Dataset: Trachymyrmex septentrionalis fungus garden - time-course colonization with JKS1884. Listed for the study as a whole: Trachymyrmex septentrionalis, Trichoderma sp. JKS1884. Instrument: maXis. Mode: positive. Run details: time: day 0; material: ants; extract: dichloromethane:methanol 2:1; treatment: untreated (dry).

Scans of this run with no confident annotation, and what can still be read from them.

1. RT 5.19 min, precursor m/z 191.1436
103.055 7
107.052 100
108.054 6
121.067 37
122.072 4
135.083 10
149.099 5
Tentative composition C13H19O+. This spectrum alone may not be enough to confirm it. Some main peaks are unassigned, so the spectrum may be mixed.

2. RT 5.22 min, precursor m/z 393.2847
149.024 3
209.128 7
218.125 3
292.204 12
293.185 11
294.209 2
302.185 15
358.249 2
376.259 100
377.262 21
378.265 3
Tentatively CC(C)(C)C(=O)Nc1cc(NC(=O)C(C)(C)C)cc(NC(=O)C(C)(C)C)c1 (C21H33N3O3, [M+NH4]+). Likely class: Benzene and substituted derivatives.
Chance of each structure for C21H33N3O3 [M+NH4]+: CC(C)(C)C(=O)Nc1cc(NC(=O)C(C)(C)C)cc(NC(=O)C(C)(C)C)c1 (66%); N-[3,5-bis(2-methylbutanoylamino)phenyl]-2-methylbutanamide, CCC(C)C(=O)Nc1cc(NC(=O)C(C)CC)cc(NC(=O)C(C)CC)c1 (5%); something else (29%)
Peak assignments: 376.259 C21H34N3O3+ (NH3 lost); 292.204 C16H26N3O2+; 209.128 C11H17N2O2+

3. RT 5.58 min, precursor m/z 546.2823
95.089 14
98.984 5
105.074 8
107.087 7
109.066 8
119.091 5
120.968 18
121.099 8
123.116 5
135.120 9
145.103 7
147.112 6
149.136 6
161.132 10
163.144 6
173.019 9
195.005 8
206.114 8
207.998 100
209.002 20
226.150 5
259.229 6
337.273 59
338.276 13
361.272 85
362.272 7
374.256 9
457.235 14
Tentative composition C26H45NO9P+. This scan alone may not settle the call.

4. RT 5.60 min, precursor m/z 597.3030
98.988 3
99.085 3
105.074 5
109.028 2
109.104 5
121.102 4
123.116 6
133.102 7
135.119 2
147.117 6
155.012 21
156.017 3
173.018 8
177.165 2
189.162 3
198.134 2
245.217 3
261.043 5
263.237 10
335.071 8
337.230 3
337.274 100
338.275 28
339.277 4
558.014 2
A weak lead: LPI 18:2, C27H49O12P, [M+H]+.
Peak assignments: 337.274 C21H37O3+; 263.237 C18H31O+; 147.117 C11H15+; 133.102 C10H13+

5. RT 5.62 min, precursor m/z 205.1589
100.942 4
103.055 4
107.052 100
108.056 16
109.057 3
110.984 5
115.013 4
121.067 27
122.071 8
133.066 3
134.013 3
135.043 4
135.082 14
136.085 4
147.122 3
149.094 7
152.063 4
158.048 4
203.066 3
Ion formula C14H21O+; adduct and structure open. This scan alone may not settle the call. Some main peaks are unassigned, so the spectrum may be mixed.

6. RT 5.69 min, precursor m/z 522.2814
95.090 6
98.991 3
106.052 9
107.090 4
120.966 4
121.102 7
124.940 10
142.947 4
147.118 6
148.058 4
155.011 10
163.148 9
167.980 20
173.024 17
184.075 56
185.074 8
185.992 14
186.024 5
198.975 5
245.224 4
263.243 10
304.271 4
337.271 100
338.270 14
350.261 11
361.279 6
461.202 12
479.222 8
Ion C24H45NO9P+, likely [M+H]+ of C24H44NO9P; structure open.

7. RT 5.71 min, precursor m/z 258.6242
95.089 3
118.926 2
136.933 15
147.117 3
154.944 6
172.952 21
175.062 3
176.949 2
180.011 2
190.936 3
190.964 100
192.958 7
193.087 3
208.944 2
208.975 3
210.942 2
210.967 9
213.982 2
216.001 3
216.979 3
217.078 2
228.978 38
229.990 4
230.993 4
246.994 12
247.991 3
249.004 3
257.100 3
Reads as inorganic or metal-containing ion.

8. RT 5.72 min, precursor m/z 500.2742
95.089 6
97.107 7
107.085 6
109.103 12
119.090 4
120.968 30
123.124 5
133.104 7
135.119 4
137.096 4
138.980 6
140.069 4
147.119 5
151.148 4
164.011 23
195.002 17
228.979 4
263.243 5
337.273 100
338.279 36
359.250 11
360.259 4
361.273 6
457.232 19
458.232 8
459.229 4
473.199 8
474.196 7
Probably LPE 18:2, C23H44NO7P, as [M+Na]+.
Peak assignments: 458.232 C20H38NNaO7P+ (C3H6 lost); 457.232 C21H39NaO7P+ (C2H5N lost); 361.273 C21H38NaO3+; 337.273 C19H38NaO3+; 140.069 C5H11NNaO2+; 138.980 C2H4O5P+; 135.119 C10H15+; 120.968 C2H2O4P+; 109.103 C8H13+

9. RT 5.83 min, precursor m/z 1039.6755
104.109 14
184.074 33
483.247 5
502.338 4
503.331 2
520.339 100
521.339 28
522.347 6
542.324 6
Tentative composition C52H101N2O14P2+. This scan alone may not settle the call. Some main peaks are unassigned, so the spectrum may be mixed.

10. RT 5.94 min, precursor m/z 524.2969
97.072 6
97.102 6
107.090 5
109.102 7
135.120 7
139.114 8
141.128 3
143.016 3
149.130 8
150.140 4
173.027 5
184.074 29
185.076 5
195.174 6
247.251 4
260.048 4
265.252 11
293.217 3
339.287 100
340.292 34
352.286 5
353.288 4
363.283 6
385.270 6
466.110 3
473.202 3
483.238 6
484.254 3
Ion formula C24H47NO9P+; adduct and structure open.

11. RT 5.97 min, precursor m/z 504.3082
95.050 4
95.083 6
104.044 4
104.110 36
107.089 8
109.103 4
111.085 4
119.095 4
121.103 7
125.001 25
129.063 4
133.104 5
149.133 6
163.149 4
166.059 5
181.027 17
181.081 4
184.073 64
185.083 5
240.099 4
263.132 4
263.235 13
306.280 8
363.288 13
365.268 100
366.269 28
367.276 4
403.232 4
Tentative composition C25H47NO7P+.
Peak assignments: 365.268 C22H37O4+; 306.280 C20H36NO+; 240.099 C8H19NO5P+; 185.083 C9H13O4+; 184.073 C5H15NO4P+; 181.027 C5H10O5P+; 163.149 C12H19+; 149.133 C11H17+; 125.001 C2H6O4P+; 95.050 C6H7O+

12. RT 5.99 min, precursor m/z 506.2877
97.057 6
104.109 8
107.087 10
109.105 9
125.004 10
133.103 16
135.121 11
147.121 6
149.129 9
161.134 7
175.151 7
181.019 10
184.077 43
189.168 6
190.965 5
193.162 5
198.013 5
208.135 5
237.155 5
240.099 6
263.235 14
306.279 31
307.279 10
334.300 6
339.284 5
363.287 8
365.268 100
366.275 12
Tentative composition C24H45NO8P+. This scan alone may not settle the call.

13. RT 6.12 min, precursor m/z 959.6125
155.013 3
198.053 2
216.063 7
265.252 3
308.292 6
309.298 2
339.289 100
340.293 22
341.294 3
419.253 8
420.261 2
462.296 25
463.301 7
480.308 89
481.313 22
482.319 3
Ion formula C46H93N2O14P2+; adduct and structure open.

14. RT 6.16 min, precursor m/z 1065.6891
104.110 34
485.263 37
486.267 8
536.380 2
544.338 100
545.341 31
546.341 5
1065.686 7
Ion formula C52H104N2NaO14P2+; adduct and structure open. Some main peaks are unassigned, so the spectrum may be mixed.

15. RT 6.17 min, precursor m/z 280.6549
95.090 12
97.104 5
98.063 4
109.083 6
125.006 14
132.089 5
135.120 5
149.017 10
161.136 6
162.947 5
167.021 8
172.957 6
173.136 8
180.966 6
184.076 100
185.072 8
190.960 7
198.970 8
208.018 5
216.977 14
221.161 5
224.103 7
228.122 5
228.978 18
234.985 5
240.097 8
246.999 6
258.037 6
Reads as inorganic or metal-containing ion. This scan alone may not settle the call.

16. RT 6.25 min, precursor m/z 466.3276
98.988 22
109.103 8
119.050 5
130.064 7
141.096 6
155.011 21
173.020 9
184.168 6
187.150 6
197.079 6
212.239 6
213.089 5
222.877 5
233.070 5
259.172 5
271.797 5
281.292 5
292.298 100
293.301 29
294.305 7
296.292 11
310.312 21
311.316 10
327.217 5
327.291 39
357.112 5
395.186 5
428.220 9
Ion formula C23H49NO6P+; adduct and structure open. This scan alone may not settle the call.

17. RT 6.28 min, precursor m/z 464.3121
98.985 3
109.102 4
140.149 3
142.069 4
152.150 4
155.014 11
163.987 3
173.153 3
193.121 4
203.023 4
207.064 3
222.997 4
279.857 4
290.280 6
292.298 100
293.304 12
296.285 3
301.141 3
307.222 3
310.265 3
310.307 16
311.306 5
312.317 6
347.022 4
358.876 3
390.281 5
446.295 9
Ion formula C23H47NO6P+; adduct and structure open. This scan alone may not settle the call.

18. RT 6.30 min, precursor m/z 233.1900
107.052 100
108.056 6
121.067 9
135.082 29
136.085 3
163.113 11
Tentative composition C16H25O+. This scan alone may not settle the call. Some main peaks are unassigned, so the spectrum may be mixed.

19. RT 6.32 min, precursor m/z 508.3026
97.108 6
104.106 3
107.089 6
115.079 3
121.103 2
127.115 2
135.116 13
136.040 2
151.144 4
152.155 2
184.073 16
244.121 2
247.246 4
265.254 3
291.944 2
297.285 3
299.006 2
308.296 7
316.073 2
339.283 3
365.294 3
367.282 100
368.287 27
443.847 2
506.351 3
Tentative composition C24H47NO8P+. This scan alone may not settle the call.
